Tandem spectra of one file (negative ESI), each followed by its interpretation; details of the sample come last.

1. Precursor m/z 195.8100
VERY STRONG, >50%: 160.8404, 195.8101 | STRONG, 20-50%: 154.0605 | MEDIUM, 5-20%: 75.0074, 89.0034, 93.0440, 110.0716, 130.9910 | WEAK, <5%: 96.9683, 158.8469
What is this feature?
Reads as inorganic or metal-containing ion. (p = 0.80) The spectrum may be mixed. Retention time: 2.6 min. Collision energy 30.

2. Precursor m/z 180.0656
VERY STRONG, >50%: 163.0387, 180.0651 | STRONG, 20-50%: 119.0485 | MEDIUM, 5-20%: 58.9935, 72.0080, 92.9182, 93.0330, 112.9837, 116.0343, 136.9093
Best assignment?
[M-H]- of C9H11NO3, probably Tyrosine, NC(Cc1ccc(O)cc1)C(=O)O. Class: Carboxylic acids and derivatives. (p = 0.82). Retention time: 2.3 min. Collision energy 30.
Candidates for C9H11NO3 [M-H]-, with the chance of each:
82% Tyrosine, NC(Cc1ccc(O)cc1)C(=O)O
3% 2-amino-3-(6-oxocyclohexa-2,4-dien-1-yl)propanoic acid, NC(CC1C=CC=CC1=O)C(=O)O
15% other
Peaks:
72.0080 C2H2NO2-
93.0330 C6H5O- (piece *c1ccc(O)cc1)
116.0343 C4H6NO3- (C5H4 lost)
119.0485 C8H7O- (CH3NO2 lost)
163.0387 C9H7O3- (NH3 lost)
180.0651 C9H10NO3- (precursor)

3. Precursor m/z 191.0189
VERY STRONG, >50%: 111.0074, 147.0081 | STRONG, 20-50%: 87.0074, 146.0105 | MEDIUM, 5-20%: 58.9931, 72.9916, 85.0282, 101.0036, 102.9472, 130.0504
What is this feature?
Composition C6H7O7-; not identified further. Much of the strong signal is not assigned to this ion. Retention time: 2.3 min. Collision energy 30.

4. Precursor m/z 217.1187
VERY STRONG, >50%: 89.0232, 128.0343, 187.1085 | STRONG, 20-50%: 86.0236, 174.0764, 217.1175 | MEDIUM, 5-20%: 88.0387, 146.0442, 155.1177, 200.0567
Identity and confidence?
C9H17N2O4-; most likely C9H18N2O4 as [M-H]-. No structure assigned. Class: Carboxylic acids and derivatives. (p = 0.72). Retention time: 2.2 min. Collision energy 30.
Candidates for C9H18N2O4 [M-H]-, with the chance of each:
7% Serylleucine, CC(C)CC(NC(=O)C(N)CO)C(=O)O
3% isoleucylserine, CCC(C)C(N)C(=O)NC(CO)C(=O)O
90% other
Peaks:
86.0236 C3H4NO2-
88.0387 C3H6NO2-
89.0232 C3H5O3-
128.0343 C5H6NO3- (C4H11NO lost)
146.0442 C5H8NO4- (C4H9N lost)
155.1177 C8H15N2O- (CH2O3 lost)
174.0764 C7H12NO4- (C2H5N lost)
217.1175 C9H17N2O4- (precursor)

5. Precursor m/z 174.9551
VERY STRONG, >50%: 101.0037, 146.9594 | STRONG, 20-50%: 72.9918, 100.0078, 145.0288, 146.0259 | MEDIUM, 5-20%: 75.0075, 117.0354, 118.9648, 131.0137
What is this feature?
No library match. Formula: undetermined. Mass differences fit CO to 146.9594. Retention time: 2.6 min. Collision energy 30.

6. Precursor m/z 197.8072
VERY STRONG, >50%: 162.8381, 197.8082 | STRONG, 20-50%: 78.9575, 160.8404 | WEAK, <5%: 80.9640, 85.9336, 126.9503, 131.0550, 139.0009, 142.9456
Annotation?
Reads as inorganic or metal-containing ion. A better scan would help confirm this. (p = 0.78). Retention time: 2.2 min. Collision energy 30.

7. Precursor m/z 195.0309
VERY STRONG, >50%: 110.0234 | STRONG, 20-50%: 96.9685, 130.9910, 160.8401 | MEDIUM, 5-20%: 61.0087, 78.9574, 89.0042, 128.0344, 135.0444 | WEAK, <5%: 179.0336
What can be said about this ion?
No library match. Formula: undetermined. Retention time: 2.2 min. Collision energy 30.

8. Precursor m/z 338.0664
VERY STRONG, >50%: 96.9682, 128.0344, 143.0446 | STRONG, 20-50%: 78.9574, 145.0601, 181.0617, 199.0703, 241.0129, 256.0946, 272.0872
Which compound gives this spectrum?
Composition C10H16N3O8S-; not identified further. (p = 0.96). Retention time: 1.8 min. Collision energy 30.
Peaks:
128.0344 C5H6NO3-
143.0446 C5H7N2O3-
145.0601 C5H9N2O3-
199.0703 C8H11N2O4-
272.0872 C10H14N3O6- (H2O2S lost)

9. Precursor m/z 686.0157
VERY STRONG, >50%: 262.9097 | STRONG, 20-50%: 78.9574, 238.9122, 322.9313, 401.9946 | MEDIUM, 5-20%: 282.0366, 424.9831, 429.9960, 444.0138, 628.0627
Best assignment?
Reads as inorganic or metal-containing ion. (p = 0.80). Retention time: 1.5 min. Collision energy 30.

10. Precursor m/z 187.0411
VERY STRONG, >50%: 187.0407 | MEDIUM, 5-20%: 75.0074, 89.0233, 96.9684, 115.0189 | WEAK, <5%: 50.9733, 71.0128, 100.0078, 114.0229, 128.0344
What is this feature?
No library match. Formula: undetermined. Retention time: 1.8 min. Collision energy 30.

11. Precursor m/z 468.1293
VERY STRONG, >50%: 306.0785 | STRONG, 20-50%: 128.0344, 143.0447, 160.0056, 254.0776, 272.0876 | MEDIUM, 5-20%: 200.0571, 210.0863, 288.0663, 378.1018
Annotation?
C16H26N3O11S-; most likely C16H27N3O11S as [M-H]-. No structure assigned. Class: Carboxylic acids and derivatives. (p = 0.86). Retention time: 2.0 min. Collision energy 30.
Peaks:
128.0344 C5H6NO3-
143.0447 C5H7N2O3-
160.0056 C5H6NO3S-
210.0863 C9H12N3O3-
254.0776 C12H14O6-•
272.0876 C12H16O7-•
306.0785 C15H16NO4S-
378.1018 C14H20NO11- (C2H6N2S lost)

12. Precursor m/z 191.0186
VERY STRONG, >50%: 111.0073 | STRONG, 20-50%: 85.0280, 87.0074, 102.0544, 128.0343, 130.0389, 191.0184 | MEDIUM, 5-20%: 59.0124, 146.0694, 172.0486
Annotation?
Ion formula probably C6H7O7-. (p = 0.80). Retention time: 2.1 min. Collision energy 30.
Peaks:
59.0124 C2H3O2-
85.0280 C4H5O2-
87.0074 C3H3O3-
111.0073 C5H3O3- (CH4O4 lost)
191.0184 C6H7O7- (precursor)

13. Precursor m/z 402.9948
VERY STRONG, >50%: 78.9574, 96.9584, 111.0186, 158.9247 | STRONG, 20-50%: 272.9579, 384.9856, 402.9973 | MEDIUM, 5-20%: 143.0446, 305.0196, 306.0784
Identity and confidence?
[M-H]- of C9H14N2O12P2; best candidate, uncertain: Uridine 5'-diphosphate, O=c1ccn(C2OC(COP(=O)(O)OP(=O)(O)O)C(O)C2O)c(=O)[nH]1. Retention time: 1.6 min. Collision energy 30.

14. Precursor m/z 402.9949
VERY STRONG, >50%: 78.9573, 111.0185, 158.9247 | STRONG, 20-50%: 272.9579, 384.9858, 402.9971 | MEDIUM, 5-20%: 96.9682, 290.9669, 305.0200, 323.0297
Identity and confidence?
Composition C9H13N2O12P2-; not identified further. Much of the strong signal is not assigned to this ion. Retention time: 1.8 min. Collision energy 30.

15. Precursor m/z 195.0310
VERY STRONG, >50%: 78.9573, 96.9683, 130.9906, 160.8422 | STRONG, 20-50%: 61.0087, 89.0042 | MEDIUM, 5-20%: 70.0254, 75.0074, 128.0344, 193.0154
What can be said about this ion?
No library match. Formula: undetermined. Retention time: 2.4 min. Collision energy 30.

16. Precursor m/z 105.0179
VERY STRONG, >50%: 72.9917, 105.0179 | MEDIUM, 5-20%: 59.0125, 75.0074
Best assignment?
Ion formula probably C3H5O4-. (p = 0.85). Retention time: 2.4 min. Collision energy 30.
Peaks:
59.0125 C2H3O2- (CH2O2 lost)
72.9917 C2HO3- (CH4O lost)
75.0074 C2H3O3- (CH2O lost)
105.0179 C3H5O4- (precursor)

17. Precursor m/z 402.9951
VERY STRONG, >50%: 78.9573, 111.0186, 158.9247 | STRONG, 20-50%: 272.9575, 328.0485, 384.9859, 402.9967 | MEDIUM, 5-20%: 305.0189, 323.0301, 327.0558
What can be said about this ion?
[M-H]- of C9H14N2O12P2, probably Uridine 5'-diphosphate, O=c1ccn(C2OC(COP(=O)(O)OP(=O)(O)O)C(O)C2O)c(=O)[nH]1. Retention time: 2.2 min. Collision energy 30.

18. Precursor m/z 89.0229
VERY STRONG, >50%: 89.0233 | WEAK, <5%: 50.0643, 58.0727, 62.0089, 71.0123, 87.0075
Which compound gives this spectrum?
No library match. Formula: undetermined. Mass differences fit H2O to 71.0123. Retention time: 2.0 min. Collision energy 30.

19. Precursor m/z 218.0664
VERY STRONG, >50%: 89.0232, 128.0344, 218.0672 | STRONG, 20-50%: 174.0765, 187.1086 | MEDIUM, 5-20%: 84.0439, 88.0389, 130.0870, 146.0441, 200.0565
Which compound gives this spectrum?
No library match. Formula: undetermined. Mass differences fit C5H7NO3 to 89.0232. Retention time: 2.2 min. Collision energy 30.

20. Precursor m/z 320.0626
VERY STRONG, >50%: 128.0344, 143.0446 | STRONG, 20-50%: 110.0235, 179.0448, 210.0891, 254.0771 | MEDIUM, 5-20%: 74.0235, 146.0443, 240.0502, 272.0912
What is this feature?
C11H14NO10-; most likely C11H15NO10 as [M-H]-. No structure assigned. Retention time: 2.3 min. Collision energy 30.

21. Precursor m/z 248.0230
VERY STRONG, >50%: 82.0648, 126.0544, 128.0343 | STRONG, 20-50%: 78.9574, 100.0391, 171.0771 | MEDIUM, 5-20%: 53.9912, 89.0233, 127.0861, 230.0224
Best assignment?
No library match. Tentative formulas, best first: C8H10NO6S- 0.73. Under C8H10NO6S-: main product ions: 128.0343 C5H6NO3-, 126.0544 C6H8NO2-, 100.0391 C4H6NO2-, 89.0233 C3H5O3-, 82.0648 C5H8N-. Retention time: 1.7 min. Collision energy 30.

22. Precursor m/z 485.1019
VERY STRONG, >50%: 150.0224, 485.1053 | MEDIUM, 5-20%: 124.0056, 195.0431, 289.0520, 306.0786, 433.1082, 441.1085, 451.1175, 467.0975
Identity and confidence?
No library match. Formula: undetermined. Mass differences fit CO2 to 441.1085. Retention time: 2.2 min. Collision energy 30.

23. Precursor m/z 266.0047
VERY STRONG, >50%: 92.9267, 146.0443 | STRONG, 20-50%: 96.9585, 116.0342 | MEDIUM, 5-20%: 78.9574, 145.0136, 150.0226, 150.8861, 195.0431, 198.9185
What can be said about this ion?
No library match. Formula: undetermined. Retention time: 1.5 min. Collision energy 30.

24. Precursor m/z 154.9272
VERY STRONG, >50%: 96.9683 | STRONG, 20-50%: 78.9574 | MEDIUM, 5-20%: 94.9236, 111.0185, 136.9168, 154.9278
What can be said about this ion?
Reads as inorganic or metal-containing ion. (p = 0.80). Retention time: 1.5 min. Collision energy 30.

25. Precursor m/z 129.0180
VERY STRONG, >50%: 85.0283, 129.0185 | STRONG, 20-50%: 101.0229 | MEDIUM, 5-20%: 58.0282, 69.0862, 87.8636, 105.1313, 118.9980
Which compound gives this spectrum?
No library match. Formula: undetermined. Mass differences fit CO to 101.0229, CO2 to 85.0283. Retention time: 1.7 min. Collision energy 30.

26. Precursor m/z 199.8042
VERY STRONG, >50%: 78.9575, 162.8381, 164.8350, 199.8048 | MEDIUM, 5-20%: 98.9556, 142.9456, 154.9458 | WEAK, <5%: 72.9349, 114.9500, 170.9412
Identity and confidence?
Reads as inorganic or metal-containing ion. (p = 0.80). Retention time: 2.3 min. Collision energy 30.

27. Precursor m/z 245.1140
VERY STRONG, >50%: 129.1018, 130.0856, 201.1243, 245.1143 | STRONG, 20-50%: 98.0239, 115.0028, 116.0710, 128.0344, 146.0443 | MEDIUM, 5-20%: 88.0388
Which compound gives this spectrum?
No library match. Formula: undetermined. Mass differences fit C5H7NO3 to 116.0710. Retention time: 2.4 min. Collision energy 30.

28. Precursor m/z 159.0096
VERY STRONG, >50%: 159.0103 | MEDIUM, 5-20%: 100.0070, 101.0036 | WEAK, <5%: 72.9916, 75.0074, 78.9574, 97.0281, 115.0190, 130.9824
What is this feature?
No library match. Formula: undetermined. Mass differences fit CO2 to 115.0190. Retention time: 2.5 min. Collision energy 30.

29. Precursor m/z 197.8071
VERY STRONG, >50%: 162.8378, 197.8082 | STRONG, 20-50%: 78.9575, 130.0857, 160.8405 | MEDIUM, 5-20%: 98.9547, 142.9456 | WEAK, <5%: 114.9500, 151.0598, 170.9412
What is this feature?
Reads as inorganic or metal-containing ion. A better scan would help confirm this. (p = 0.78). Retention time: 2.5 min. Collision energy 30.

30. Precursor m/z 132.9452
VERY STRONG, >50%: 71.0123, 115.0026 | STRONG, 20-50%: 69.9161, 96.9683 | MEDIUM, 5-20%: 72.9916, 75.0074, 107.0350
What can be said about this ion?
Reads as inorganic or metal-containing ion. A better scan would help confirm this. (p = 0.78). Retention time: 1.4 min. Collision energy 30.

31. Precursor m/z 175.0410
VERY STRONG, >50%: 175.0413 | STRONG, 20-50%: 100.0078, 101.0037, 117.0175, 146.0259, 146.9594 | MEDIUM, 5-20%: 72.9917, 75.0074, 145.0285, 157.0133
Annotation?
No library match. Formula: undetermined. Mass differences fit CH2O to 145.0285, C2H5NO2 to 100.0078. Retention time: 2.2 min. Collision energy 30.

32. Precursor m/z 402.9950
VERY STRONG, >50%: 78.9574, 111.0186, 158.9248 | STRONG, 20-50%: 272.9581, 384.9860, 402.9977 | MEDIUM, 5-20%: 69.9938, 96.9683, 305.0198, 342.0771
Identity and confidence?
[M-H]- of C9H14N2O12P2, probably Uridine 5'-diphosphate, O=c1ccn(C2OC(COP(=O)(O)OP(=O)(O)O)C(O)C2O)c(=O)[nH]1. Class: Pyrimidine nucleotides. (p = 0.89). Retention time: 2.3 min. Collision energy 30.
Candidates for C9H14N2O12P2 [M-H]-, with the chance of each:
89% Uridine 5'-diphosphate, O=c1ccn(C2OC(COP(=O)(O)OP(=O)(O)O)C(O)C2O)c(=O)[nH]1
11% other
Peaks:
69.9938 C2NO2-
78.9574 O3P- metaphosphate
96.9683 H2O4P- dihydrogen phosphate
111.0186 C4H3N2O2- (piece *n1ccc(=O)[nH]c1=O)
272.9581 C8H5NO6P2-•

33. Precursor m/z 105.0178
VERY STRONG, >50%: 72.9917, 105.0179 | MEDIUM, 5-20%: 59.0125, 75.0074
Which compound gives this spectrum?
Ion formula probably C3H5O4-. (p = 0.85). Retention time: 2.1 min. Collision energy 30.
Peaks:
59.0125 C2H3O2- (CH2O2 lost)
72.9917 C2HO3- (CH4O lost)
75.0074 C2H3O3- (CH2O lost)
105.0179 C3H5O4- (precursor)

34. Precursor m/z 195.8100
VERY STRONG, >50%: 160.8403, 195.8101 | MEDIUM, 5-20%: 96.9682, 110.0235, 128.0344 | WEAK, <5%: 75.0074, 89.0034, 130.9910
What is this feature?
Reads as inorganic or metal-containing ion. (p = 0.80). Retention time: 2.3 min. Collision energy 30.

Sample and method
Source: Homo sapiens
Acquired on: Agilent 6545 QTOF
Run details: strain: MDA-MB-231; genotype: control (empty vector); material: breast cancer cells; extract: 80% methanol; chromatography: Reversed phase; Agilent InfityLab Poroshell 120 SB-C18 (100 x 2.1mm, 2.7um)
Data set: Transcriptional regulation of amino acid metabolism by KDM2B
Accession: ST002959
